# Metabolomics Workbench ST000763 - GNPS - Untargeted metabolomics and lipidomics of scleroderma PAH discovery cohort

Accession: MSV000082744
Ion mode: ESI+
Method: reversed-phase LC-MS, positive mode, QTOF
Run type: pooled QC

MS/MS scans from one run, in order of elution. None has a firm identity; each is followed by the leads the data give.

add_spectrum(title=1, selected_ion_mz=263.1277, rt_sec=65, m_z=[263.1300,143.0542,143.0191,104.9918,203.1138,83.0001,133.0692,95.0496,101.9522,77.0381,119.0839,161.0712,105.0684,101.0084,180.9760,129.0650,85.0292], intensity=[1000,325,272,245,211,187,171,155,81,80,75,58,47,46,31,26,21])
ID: The ion is C15H19O4+. This scan alone may not settle the call.

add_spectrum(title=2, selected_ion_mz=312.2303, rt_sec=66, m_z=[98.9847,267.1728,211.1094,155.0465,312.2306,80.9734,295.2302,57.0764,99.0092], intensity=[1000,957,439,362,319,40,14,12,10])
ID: Likely formula C14H31O4P ([M+NH4]+, ion C14H35NO4P+). Class: Organic phosphoric acids and derivatives. Confidence 0.71.
Peak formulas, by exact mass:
  312.2306 C14H35NO4P+ (precursor)
  267.1728 C12H28O4P+ loss of C2H7N
  211.1094 C8H20O4P+
  155.0465 C4H12O4P+
  98.9847 H4O4P+
Candidates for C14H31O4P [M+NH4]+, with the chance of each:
  dibutyl hexyl phosphate, CCCCCCOP(=O)(OCCCC)OCCCC (11%)
  butyl ethyl octyl phosphate, CCCCCCCCOP(=O)(OCC)OCCCC (4%)
  other (85%)

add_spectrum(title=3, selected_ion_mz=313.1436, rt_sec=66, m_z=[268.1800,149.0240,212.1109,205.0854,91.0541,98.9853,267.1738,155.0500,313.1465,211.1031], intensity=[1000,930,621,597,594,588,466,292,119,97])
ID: [M+H]+ of C19H20O4; probably Benzyl butyl phthalate, CCCCOC(=O)c1ccccc1C(=O)OCc1ccccc1 or a near isomer.

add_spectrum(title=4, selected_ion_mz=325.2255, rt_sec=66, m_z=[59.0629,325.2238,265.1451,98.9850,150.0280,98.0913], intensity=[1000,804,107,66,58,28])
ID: The ion is C14H34N2O4P+. This ion alone may not settle the call.

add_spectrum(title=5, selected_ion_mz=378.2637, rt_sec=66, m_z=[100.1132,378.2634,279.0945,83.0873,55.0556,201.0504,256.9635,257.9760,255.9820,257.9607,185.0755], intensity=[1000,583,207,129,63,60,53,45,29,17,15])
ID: Likely formula C22H35NO4 ([M+H]+, ion C22H36NO4+). Class: Benzene and substituted derivatives. This scan alone may not settle the call. Confidence 0.79.
Peak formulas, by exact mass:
  378.2634 C22H36NO4+ (precursor)
  100.1132 C6H14N+
Candidates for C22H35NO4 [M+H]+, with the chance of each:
  CCCCCCCCOC(=O)c1ccccc1C(=O)OCCN(CC)CC (14%)
  other (86%)

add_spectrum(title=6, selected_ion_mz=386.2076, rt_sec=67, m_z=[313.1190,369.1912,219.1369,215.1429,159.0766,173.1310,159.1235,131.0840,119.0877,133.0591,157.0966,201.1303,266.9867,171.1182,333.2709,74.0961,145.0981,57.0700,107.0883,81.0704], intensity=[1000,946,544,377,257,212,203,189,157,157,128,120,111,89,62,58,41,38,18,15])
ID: Low-mass fragments fit 171.1182 C13H15+, 159.1235 C6H15N4O+, 159.0766 C6H11N2O3+, 74.0961 C4H12N+. Formula: undetermined. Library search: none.

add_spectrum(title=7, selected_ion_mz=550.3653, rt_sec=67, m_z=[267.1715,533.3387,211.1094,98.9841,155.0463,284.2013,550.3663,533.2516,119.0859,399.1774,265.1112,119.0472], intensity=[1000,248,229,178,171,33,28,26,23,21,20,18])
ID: Best ion formula, uncertain: C24H58NO8P2+. This ion alone may not settle the call. Confidence 0.61.
Peak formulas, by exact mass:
  550.3663 C24H58NO8P2+ (precursor)
  533.3387 C24H55O8P2+ loss of NH3
  267.1715 C12H28O4P+
  211.1094 C8H20O4P+
  155.0463 C4H12O4P+
  98.9841 H4O4P+

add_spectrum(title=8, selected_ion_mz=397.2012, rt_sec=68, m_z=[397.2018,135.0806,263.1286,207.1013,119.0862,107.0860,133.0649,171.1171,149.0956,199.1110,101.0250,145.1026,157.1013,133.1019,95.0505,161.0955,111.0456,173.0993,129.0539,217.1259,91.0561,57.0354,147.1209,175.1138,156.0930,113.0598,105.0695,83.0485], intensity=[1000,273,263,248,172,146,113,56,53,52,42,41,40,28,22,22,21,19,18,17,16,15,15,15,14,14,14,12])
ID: Best ion formula, uncertain: C24H29O5+. Confidence 0.58.
Peak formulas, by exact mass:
  397.2018 C24H29O5+ (precursor)
  263.1286 C15H19O4+
  207.1013 C12H15O3+
  199.1110 C14H15O+
  171.1171 C13H15+
  161.0955 C11H13O+
  157.1013 C12H13+
  149.0956 C10H13O+
  145.1026 C11H13+
  135.0806 C9H11O+
  133.1019 C10H13+
  133.0649 C9H9O+
  129.0539 C6H9O3+
  119.0862 C9H11+
  113.0598 C6H9O2+
  107.0860 C8H11+
  105.0695 C8H9+
  95.0505 C6H7O+
  83.0485 C5H7O+
Candidates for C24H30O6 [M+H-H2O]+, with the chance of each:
  Dimethyldibenzylidene sorbitol, Cc1ccc(C2OC3COC(c4ccc(C)c(C)c4)OC3C(C(O)CO)O2)cc1C (10%)
  Cc1cc(C)cc(C2OC3COC(c4cc(C)cc(C)c4)OC3C(C(O)CO)O2)c1 (3%)
  other (87%)

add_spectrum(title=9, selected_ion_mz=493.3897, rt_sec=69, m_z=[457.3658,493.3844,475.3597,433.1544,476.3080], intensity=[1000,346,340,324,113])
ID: Best ion formula, uncertain: C30H53O5+. Confidence 0.50.
Peak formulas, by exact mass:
  493.3844 C30H53O5+ (precursor)
  457.3658 C30H49O3+ loss of 2 H2O

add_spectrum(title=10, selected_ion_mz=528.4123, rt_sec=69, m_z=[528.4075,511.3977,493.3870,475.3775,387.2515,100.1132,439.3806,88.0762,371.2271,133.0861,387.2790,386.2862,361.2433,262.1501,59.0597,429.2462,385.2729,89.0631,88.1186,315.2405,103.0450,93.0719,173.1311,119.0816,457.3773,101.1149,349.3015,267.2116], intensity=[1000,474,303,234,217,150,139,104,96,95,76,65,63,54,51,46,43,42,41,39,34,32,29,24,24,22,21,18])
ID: Low-mass fragments fit 119.0816 C4H11N2O2+, 100.1132 C6H14N+, 88.0762 C4H10NO+, 59.0597 C2H7N2+. Formula: undetermined. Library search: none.

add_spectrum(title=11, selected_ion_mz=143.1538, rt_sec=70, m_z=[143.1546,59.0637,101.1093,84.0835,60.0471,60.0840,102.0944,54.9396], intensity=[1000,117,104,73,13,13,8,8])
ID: Best ion formula, uncertain: C8H19N2+. This scan alone may not settle the call.

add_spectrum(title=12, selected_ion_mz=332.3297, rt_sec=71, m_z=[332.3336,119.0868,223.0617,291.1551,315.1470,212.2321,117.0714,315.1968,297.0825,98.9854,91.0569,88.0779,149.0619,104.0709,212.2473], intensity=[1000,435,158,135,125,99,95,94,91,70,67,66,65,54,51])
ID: Best ion formula, uncertain: C23H42N+. This scan alone may not settle the call.

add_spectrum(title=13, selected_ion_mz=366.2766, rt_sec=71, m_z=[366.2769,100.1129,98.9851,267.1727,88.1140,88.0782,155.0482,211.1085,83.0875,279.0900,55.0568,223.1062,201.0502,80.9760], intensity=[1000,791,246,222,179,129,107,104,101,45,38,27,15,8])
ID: Best ion formula, uncertain: C18H41NO4P+. Class: Organic phosphoric acids and derivatives. Confidence 0.69.
Peak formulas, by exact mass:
  366.2769 C18H41NO4P+ (precursor)
  267.1727 C12H28O4P+ loss of C6H13N
  155.0482 C4H12O4P+
  100.1129 C6H14N+
  98.9851 H4O4P+

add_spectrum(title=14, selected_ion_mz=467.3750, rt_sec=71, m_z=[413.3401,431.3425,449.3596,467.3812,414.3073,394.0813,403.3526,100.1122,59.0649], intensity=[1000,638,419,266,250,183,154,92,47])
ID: Best ion formula, uncertain: C28H51O5+. This scan alone may not settle the call.

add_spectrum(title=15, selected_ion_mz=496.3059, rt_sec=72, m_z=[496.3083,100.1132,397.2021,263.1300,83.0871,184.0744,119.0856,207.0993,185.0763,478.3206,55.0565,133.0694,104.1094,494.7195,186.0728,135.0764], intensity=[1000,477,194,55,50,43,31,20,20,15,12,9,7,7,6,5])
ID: Low-mass fragments fit 119.0856 C9H11+, 100.1132 C6H14N+. Formula: undetermined. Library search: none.

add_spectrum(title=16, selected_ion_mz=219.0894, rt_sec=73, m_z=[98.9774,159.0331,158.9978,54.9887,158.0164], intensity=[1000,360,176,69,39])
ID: Reads as metal adduct ion. Confidence 0.71.

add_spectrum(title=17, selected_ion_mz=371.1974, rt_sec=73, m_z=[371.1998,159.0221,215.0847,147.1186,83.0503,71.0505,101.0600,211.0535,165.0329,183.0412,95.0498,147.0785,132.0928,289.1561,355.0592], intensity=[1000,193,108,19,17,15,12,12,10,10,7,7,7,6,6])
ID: Likely formula C19H31O5P ([M+H]+, ion C19H32O5P+).

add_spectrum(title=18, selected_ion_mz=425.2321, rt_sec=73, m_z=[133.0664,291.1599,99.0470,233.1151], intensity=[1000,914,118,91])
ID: Best ion formula, uncertain: C26H33O5+. This scan alone may not settle the call.

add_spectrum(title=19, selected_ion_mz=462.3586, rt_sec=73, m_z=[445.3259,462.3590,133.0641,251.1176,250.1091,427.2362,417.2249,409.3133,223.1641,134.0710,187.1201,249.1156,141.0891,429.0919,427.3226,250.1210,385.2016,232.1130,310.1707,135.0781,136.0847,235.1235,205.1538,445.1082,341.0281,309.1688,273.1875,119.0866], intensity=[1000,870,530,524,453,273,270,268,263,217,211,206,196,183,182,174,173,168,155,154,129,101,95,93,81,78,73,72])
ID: Best ion formula, uncertain: C28H48NO4+.
